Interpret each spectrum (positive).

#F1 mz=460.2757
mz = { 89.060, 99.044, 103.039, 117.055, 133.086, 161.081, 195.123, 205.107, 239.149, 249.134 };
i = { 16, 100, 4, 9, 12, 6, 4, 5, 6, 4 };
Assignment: C19H42NO11+; most likely C19H38O11 as [M+NH4]+. No structure assigned. Confidence 0.89. Eluted at 4.2 min.
Possible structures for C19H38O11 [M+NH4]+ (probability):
- O=C(O)CCOCCOCCOCCOCCOCCOCCOCCOCCO, p=0.30
- O=C(CCOCCOCCOCCOCCOCCOCCOCCO)OCCO (in silico), p=0.08
- something else, p=0.62
Peak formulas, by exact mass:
- 239.149: C10H23O6+
- 205.107: C9H17O5+
- 161.081: C7H13O4+
- 133.086: C6H13O3+
- 117.055: C5H9O3+
- 99.044: C5H7O2+
- 89.060: C4H9O2+

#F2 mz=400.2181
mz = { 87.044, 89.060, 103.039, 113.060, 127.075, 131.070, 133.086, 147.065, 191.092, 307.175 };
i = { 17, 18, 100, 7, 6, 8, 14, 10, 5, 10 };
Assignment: Best ion formula, uncertain: C16H34NO10+. Confidence 0.68. Eluted at 4.2 min.
Peak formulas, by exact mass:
- 307.175: C14H27O7+ (C2H7NO3 lost)
- 191.092: C8H15O5+
- 147.065: C6H11O4+
- 133.086: C6H13O3+
- 131.070: C6H11O3+
- 127.075: C7H11O2+
- 113.060: C6H9O2+
- 103.039: C4H7O3+
- 89.060: C4H9O2+
- 87.044: C4H7O2+

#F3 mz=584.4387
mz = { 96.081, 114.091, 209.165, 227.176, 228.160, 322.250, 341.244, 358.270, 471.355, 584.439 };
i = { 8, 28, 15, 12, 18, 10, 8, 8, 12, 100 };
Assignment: Likely NCCCCCC(=O)NCCCCCC(=O)NCCCCCC(=O)NCCCCCC(=O)NCCCCCC(=O)O (C30H57N5O6, [M+H]+). Class: Fatty Acyls. Confidence 0.80. Eluted at 4.3 min.
Possible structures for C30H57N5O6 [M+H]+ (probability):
- NCCCCCC(=O)NCCCCCC(=O)NCCCCCC(=O)NCCCCCC(=O)NCCCCCC(=O)O, p=0.80
- something else, p=0.20
Peak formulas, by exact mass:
- 584.439: precursor
- 471.355: C24H47N4O5+
- 358.270: C18H36N3O4+
- 341.244: C18H33N2O4+
- 322.250: C18H32N3O2+
- 228.160: C12H22NO3+
- 227.176: C12H23N2O2+
- 209.165: C12H21N2O+
- 114.091: C6H12NO+
- 96.081: C6H10N+

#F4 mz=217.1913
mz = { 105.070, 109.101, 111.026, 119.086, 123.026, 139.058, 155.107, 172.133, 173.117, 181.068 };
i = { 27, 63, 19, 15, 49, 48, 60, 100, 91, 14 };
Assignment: Possibly a dimer of the ion at 109.101. Precursor loses C2H7N to 172.133. Low-mass fragments fit 172.133 C9H18NO2+, 109.101 C8H13+. Formula: undetermined. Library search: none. Eluted at 4.3 min.

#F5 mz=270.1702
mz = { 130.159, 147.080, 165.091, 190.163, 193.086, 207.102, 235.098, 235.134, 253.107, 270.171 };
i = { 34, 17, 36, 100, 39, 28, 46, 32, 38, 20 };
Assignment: Best ion formula, uncertain: C14H24NO4+. Confidence 0.82. Eluted at 4.4 min.
Peak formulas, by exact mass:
- 270.171: precursor
- 235.134: C14H19O3+ (H2O + NH3 lost)
- 207.102: C12H15O3+ (C2H9NO lost)
- 193.086: C11H13O3+ (C3H11NO lost)
- 165.091: C10H13O2+
- 147.080: C10H11O+

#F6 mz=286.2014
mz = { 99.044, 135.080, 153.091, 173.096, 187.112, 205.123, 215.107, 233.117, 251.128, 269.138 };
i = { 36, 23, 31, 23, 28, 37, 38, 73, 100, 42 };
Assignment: Best ion formula, uncertain: C15H28NO4+. Much of the strong signal is not assigned to this ion. Eluted at 4.4 min.

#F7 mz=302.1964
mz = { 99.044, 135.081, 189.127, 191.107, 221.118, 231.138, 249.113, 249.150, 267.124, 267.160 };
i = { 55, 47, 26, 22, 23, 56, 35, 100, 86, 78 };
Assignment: C15H28NO5+; most likely C15H24O5 as [M+NH4]+. No structure assigned. Confidence 0.85. Eluted at 4.4 min.
Peak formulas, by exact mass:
- 267.160: C15H23O4+ (H2O + NH3 lost)
- 249.150: C15H21O3+ (2 H2O + NH3 lost)
- 231.138: C15H19O2+ (H9NO3 lost)
- 221.118: C13H17O3+ (C2H11NO2 lost)
- 191.107: C12H15O2+
- 189.127: C13H17O+
- 135.081: C9H11O+
- 99.044: C5H7O2+

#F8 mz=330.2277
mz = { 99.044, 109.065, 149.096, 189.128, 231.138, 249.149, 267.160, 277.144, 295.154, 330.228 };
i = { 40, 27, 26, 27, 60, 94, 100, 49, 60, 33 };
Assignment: C17H32NO5+; most likely C17H28O5 as [M+NH4]+. No structure assigned. Confidence 0.77. Eluted at 4.4 min.
Peak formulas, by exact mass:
- 330.228: precursor
- 267.160: C15H23O4+ (C2H9NO lost)
- 249.149: C15H21O3+ (C2H11NO2 lost)
- 231.138: C15H19O2+ (C2H13NO3 lost)
- 149.096: C10H13O+
- 109.065: C7H9O+
- 99.044: C5H7O2+

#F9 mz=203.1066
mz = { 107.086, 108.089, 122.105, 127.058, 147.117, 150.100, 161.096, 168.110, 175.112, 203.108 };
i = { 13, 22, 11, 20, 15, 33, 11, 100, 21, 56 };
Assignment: Best ion formula, uncertain: C13H15O2+. Much of the strong signal is not assigned to this ion. Eluted at 4.5 min.

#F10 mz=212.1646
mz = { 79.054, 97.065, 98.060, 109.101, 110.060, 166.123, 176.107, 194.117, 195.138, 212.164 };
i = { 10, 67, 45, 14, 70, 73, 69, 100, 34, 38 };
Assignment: Composition C12H22NO2+; not identified further. Confidence 0.99. Eluted at 4.5 min.
Peak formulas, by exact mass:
- 212.164: precursor
- 195.138: C12H19O2+ (NH3 lost)
- 166.123: C10H16NO+ (C2H6O lost)
- 110.060: C6H8NO+
- 109.101: C8H13+
- 98.060: C5H8NO+
- 97.065: C6H9O+
- 79.054: C6H7+

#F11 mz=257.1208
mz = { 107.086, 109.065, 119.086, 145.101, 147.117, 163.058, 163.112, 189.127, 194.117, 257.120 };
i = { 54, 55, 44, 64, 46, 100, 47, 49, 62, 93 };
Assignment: Best ion formula, uncertain: C13H21O3S+. Confidence 0.82. Eluted at 4.6 min.
Peak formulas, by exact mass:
- 257.120: precursor
- 189.127: C13H17O+ (H4O2S lost)
- 163.112: C11H15O+ (C2H6O2S lost)
- 163.058: C10H11S+ (C3H10O3 lost)
- 147.117: C11H15+
- 145.101: C11H13+
- 119.086: C9H11+
- 109.065: C7H9O+
- 107.086: C8H11+

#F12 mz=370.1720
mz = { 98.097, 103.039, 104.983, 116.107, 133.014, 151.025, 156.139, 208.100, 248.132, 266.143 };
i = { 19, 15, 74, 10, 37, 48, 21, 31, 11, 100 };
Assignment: Low-mass fragments fit 156.139 C9H18NO+, 116.107 C6H14NO+, 103.039 C4H7O3+, 98.097 C6H12N+. Candidate ion formulas, none certain: C15H32NO5S2+ (100% of fragment height). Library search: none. Eluted at 4.6 min.

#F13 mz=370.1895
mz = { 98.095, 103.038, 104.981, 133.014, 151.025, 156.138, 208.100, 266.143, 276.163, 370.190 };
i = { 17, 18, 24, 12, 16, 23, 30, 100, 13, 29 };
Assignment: Low-mass fragments fit 156.138 C9H18NO+. Candidate ion formulas, none certain: C15H32NO7S+ (65% of fragment height). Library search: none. Eluted at 4.6 min.

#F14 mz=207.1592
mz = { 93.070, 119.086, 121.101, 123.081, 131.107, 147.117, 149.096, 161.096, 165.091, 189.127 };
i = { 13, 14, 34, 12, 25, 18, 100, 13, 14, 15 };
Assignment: C10H23O4+; most likely C10H22O4 as [M+H]+. No structure assigned. Much of the strong signal is not assigned to this ion. Eluted at 4.7 min.

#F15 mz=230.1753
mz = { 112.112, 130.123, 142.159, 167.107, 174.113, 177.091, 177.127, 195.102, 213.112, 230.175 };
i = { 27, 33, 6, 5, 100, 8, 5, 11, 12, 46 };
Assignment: Likely Icaridin, CCC(C)OC(=O)N1CCCCC1CCO (C12H23NO3, [M+H]+). Class: Piperidines. Confidence 0.79. Eluted at 4.7 min.
Possible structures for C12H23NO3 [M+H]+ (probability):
- Icaridin, CCC(C)OC(=O)N1CCCCC1CCO, p=0.79
- something else, p=0.21
Peak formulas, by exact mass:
- 230.175: precursor
- 177.127: C12H17O+ (2 H2O + NH3 lost)
- 174.113: C8H16NO3+ (C4H8 lost)
- 167.107: C10H15O2+ (C2H9NO lost)
- 142.159: C9H20N+ (C3H4O3 lost)
- 130.123: C7H16NO+
- 112.112: C7H14N+

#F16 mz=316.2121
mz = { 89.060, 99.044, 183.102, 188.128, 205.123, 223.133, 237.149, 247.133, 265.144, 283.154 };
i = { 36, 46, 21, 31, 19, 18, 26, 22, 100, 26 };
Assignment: Best ion formula, uncertain: C16H30NO5+. Confidence 0.85. Eluted at 4.8 min.
Possible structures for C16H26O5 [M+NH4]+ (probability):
- Artemether, COC1OC2OC3(C)CCC4C(C)CCC(C1C)C24OO3, p=0.24
- something else, p=0.76
Peak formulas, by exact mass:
- 237.149: C14H21O3+ (C2H9NO2 lost)
- 223.133: C13H19O3+ (C3H11NO2 lost)
- 205.123: C13H17O2+
- 188.128: C9H18NO3+
- 183.102: C10H15O3+
- 99.044: C5H7O2+
- 89.060: C4H9O2+

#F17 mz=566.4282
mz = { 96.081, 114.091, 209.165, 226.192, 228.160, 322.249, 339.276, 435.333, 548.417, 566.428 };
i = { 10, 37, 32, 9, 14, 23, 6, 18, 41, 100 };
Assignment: Tentatively O=C1CCCCCNC(=O)CCCCCNC(=O)CCCCCNC(=O)CCCCCNC(=O)CCCCCN1 (C30H55N5O5, [M+H]+). Confidence 0.58. Eluted at 4.8 min.
Possible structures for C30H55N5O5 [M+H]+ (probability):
- O=C1CCCCCNC(=O)CCCCCNC(=O)CCCCCNC(=O)CCCCCNC(=O)CCCCCN1, p=0.58
- something else, p=0.42
Peak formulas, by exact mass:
- 566.428: precursor
- 548.417: C30H54N5O4+ (H2O lost)
- 435.333: C24H43N4O3+
- 339.276: C18H35N4O2+
- 322.249: C18H32N3O2+
- 228.160: C12H22NO3+
- 226.192: C12H24N3O+
- 209.165: C12H21N2O+
- 114.091: C6H12NO+
- 96.081: C6H10N+

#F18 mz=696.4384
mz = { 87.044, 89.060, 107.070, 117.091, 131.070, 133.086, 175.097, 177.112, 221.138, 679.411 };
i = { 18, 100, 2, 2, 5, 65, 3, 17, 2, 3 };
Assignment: Likely HO-PEG15-OH, OCCOCCOCCOCCOCCOCCOCCOCCOCCOCCOCCOCCOCCOCCOCCO (C30H62O16, [M+NH4]+). Class: Organooxygen compounds. Confidence 0.89. Eluted at 4.9 min.
Possible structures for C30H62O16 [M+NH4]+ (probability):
- HO-PEG15-OH, OCCOCCOCCOCCOCCOCCOCCOCCOCCOCCOCCOCCOCCOCCOCCO, p=0.89
- something else, p=0.11
Peak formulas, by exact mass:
- 177.112: C8H17O4+
- 133.086: C6H13O3+
- 131.070: C6H11O3+
- 89.060: C4H9O2+
- 87.044: C4H7O2+

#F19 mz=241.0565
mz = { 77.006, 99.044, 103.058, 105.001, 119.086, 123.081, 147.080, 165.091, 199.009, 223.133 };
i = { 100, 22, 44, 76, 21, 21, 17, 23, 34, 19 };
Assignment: Precursor loses C3H6 to 199.009. Low-mass fragments fit 99.044 C5H7O2+. Candidate ion formulas, none certain: C8H17O4S2+ (58% of fragment height). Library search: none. Eluted at 4.9 min.

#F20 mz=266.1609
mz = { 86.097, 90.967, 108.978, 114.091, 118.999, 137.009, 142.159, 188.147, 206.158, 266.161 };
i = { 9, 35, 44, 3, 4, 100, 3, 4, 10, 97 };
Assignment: Best ion formula, uncertain: C12H28NOS2+. Confidence 0.79. Eluted at 4.9 min.
Peak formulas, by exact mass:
- 266.161: precursor
- 206.158: C10H24NOS+ (C2H4S lost)
- 137.009: C4H9OS2+
- 108.978: C2H5OS2+
- 90.967: C2H3S2+
- 86.097: C5H12N+

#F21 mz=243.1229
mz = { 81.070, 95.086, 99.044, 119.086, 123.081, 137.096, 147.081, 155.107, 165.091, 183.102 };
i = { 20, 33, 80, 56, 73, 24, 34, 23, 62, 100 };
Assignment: C12H19O5+; most likely C12H18O5 as [M+H]+. No structure assigned. Confidence 0.87. Eluted at 4.9 min.
Peak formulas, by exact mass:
- 183.102: C10H15O3+ (C2H4O2 lost)
- 165.091: C10H13O2+ (C2H6O3 lost)
- 155.107: C9H15O2+ (C3H4O3 lost)
- 147.081: C10H11O+ (C2H8O4 lost)
- 137.096: C9H13O+
- 123.081: C8H11O+
- 119.086: C9H11+
- 99.044: C5H7O2+
- 95.086: C7H11+
- 81.070: C6H9+

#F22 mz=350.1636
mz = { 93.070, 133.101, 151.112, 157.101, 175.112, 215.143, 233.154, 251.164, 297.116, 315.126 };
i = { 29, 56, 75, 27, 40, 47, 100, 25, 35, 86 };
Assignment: Best ion formula, uncertain: C15H28NO6S+. Confidence 0.75. Eluted at 4.9 min.
Peak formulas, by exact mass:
- 315.126: C15H23O5S+ (H2O + NH3 lost)
- 297.116: C15H21O4S+ (2 H2O + NH3 lost)
- 251.164: C15H23O3+ (H5NO3S lost)
- 175.112: C12H15O+
- 157.101: C12H13+
- 151.112: C10H15O+
- 133.101: C10H13+
- 93.070: C7H9+

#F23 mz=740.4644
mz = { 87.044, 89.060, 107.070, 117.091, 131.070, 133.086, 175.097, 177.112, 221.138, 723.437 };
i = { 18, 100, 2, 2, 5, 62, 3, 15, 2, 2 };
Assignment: Likely HO-PEG16-OH, OCCOCCOCCOCCOCCOCCOCCOCCOCCOCCOCCOCCOCCOCCOCCOCCO (C32H66O17, [M+NH4]+). Class: Organooxygen compounds. Confidence 0.84. Eluted at 5.0 min.
Possible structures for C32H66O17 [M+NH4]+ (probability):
- HO-PEG16-OH, OCCOCCOCCOCCOCCOCCOCCOCCOCCOCCOCCOCCOCCOCCOCCOCCO, p=0.84
- something else, p=0.16
Peak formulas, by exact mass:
- 177.112: C8H17O4+
- 133.086: C6H13O3+
- 131.070: C6H11O3+
- 89.060: C4H9O2+
- 87.044: C4H7O2+

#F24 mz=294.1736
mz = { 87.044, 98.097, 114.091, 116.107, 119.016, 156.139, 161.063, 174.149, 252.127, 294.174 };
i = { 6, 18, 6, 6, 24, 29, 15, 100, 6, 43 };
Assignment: Best ion formula, uncertain: C13H28NO4S+. This scan alone may not settle the call. Confidence 0.74. Eluted at 5.0 min.
Peak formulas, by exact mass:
- 294.174: precursor
- 252.127: C10H22NO4S+ (C3H6 lost)
- 174.149: C9H20NO2+
- 161.063: C7H13O2S+
- 156.139: C9H18NO+
- 119.016: C4H7O2S+
- 116.107: C6H14NO+
- 114.091: C6H12NO+
- 98.097: C6H12N+
- 87.044: C4H7O2+

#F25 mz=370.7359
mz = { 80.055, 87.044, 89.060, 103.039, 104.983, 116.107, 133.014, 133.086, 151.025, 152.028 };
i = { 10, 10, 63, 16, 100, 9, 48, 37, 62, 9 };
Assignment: Low-mass fragments fit 133.086 C6H13O3+, 116.107 C6H14NO+, 103.039 C4H7O3+, 89.060 C4H9O2+, 87.044 C4H7O2+. Commonly read as 133.086 (polyethylene glycol unit), 89.060 (polyethylene glycol unit), though other structures fit. Formula: undetermined. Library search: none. Eluted at 5.0 min.

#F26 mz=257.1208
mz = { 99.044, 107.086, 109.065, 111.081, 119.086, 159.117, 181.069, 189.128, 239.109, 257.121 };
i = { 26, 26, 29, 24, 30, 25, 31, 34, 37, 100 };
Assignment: Best ion formula, uncertain: C13H21O3S+. Confidence 0.82. Eluted at 5.0 min.
Peak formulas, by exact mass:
- 257.121: precursor
- 189.128: C13H17O+ (H4O2S lost)
- 181.069: C10H13OS+ (C3H8O2 lost)
- 159.117: C12H15+ (CH6O3S lost)
- 119.086: C9H11+
- 111.081: C7H11O+
- 109.065: C7H9O+
- 107.086: C8H11+
- 99.044: C5H7O2+

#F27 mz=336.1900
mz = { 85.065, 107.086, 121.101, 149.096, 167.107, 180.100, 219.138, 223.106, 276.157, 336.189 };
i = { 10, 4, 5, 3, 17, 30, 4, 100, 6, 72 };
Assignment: Best ion formula, uncertain: C15H27N3NaO4+. Another ion of the same compound would help confirm this. Confidence 0.72. Eluted at 5.0 min.
Peak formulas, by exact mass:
- 336.189: precursor
- 276.157: C14H23NNaO3+ (CH4N2O lost)
- 223.106: C9H16N2NaO3+
- 180.100: C8H15NNaO2+
- 167.107: C10H15O2+
- 121.101: C9H13+
- 85.065: C5H9O+

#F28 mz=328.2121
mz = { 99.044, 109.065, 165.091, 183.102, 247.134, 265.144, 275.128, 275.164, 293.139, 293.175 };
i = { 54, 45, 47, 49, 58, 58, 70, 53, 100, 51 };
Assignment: Best ion formula, uncertain: C17H30NO5+. This scan alone may not settle the call. Confidence 0.81. Eluted at 5.1 min.
Peak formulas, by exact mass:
- 293.175: C17H25O4+ (H2O + NH3 lost)
- 275.164: C17H23O3+ (2 H2O + NH3 lost)
- 265.144: C15H21O4+ (C2H9NO lost)
- 247.134: C15H19O3+ (C2H11NO2 lost)
- 183.102: C10H15O3+
- 165.091: C10H13O2+
- 109.065: C7H9O+
- 99.044: C5H7O2+

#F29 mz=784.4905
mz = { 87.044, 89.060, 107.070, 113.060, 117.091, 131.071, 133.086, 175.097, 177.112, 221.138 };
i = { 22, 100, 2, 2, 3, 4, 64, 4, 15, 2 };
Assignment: Likely HO-PEG17-OH, OCCOCCOCCOCCOCCOCCOCCOCCOCCOCCOCCOCCOCCOCCOCCOCCOCCO (C34H70O18, [M+NH4]+). Class: Organooxygen compounds. Confidence 0.87. Eluted at 5.2 min.
Possible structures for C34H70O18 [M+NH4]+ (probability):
- HO-PEG17-OH, OCCOCCOCCOCCOCCOCCOCCOCCOCCOCCOCCOCCOCCOCCOCCOCCOCCO, p=0.87
- something else, p=0.13
Peak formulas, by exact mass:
- 177.112: C8H17O4+
- 133.086: C6H13O3+
- 131.071: C6H11O3+
- 89.060: C4H9O2+
- 87.044: C4H7O2+

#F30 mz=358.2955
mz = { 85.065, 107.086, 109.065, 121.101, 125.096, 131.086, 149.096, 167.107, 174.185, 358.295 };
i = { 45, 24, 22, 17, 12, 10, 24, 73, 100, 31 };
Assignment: Candidate ion formulas, none certain: C20H40NO4+ (91% of fragment height). If C20H40NO4+: assigned ions: 174.185 C10H24NO+, 167.107 C10H15O2+, 149.096 C10H13O+, 131.086 C10H11+, 125.096 C8H13O+, 121.101 C9H13+, 109.065 C7H9O+, 107.086 C8H11+, 85.065 C5H9O+. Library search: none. Eluted at 5.2 min.

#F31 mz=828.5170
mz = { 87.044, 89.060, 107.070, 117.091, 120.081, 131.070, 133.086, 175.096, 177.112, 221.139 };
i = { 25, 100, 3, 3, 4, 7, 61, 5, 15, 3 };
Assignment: Likely OCCOCCOCCOCCOCCOCCOCCOCCOCCOCCOCCOCCOCCOCCOCCOCCOCCOCCO (C36H74O19, [M+NH4]+). Class: Organooxygen compounds. Confidence 0.70. Eluted at 5.3 min.
Possible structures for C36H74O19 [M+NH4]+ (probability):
- OCCOCCOCCOCCOCCOCCOCCOCCOCCOCCOCCOCCOCCOCCOCCOCCOCCOCCO, p=0.70
- something else, p=0.30
Peak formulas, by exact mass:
- 177.112: C8H17O4+
- 175.096: C8H15O4+
- 133.086: C6H13O3+
- 131.070: C6H11O3+
- 89.060: C4H9O2+
- 87.044: C4H7O2+

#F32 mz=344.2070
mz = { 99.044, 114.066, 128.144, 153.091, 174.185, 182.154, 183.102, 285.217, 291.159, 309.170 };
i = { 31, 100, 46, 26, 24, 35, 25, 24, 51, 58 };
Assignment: Composition C17H30NO6+; not identified further. This scan alone may not settle the call. Confidence 0.96. Eluted at 5.3 min.
Peak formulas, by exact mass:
- 309.170: C17H25O5+ (H2O + NH3 lost)
- 291.159: C17H23O4+ (2 H2O + NH3 lost)
- 183.102: C10H15O3+
- 182.154: C11H20NO+
- 174.185: C10H24NO+
- 153.091: C9H13O2+
- 128.144: C8H18N+
- 99.044: C5H7O2+

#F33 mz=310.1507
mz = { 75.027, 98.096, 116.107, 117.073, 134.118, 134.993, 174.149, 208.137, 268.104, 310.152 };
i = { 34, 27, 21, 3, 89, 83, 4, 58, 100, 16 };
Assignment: Precursor loses C3H6 to 268.104, C6H8O6 to 134.118. Low-mass fragments fit 134.118 C6H16NO2+, 116.107 C6H14NO+, 98.096 C6H12N+. Candidate ion formulas, none certain: C13H28NO3S2+ (98% of fragment height). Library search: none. Eluted at 5.3 min.

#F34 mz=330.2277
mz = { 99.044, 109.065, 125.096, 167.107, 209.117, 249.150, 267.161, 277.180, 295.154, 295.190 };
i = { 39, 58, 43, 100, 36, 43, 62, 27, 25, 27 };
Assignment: C17H32NO5+; most likely C17H28O5 as [M+NH4]+. No structure assigned. Confidence 0.87. Eluted at 5.4 min.
Peak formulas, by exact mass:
- 295.190: C17H27O4+ (H2O + NH3 lost)
- 277.180: C17H25O3+ (2 H2O + NH3 lost)
- 167.107: C10H15O2+
- 125.096: C8H13O+
- 109.065: C7H9O+
- 99.044: C5H7O2+

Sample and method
Source given for the study: environmental samples
Instrument: Q Exactive
Study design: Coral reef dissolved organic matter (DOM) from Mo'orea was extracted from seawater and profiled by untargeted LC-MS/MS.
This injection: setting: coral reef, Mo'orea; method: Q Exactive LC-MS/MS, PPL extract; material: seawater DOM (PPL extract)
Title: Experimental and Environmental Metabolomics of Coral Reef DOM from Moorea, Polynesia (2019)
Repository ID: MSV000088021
